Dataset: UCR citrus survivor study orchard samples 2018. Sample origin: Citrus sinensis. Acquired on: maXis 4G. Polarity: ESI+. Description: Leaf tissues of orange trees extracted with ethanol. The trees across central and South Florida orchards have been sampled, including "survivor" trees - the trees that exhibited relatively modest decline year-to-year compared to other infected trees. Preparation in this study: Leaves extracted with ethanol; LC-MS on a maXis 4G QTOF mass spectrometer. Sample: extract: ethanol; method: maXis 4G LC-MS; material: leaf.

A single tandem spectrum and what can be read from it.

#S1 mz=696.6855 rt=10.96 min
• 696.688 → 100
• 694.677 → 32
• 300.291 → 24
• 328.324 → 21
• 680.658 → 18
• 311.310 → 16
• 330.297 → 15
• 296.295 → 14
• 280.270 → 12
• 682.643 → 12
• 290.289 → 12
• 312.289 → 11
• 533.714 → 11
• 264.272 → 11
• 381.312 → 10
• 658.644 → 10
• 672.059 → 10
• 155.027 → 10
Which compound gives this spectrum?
Ion formula probably C44H90NO4+.
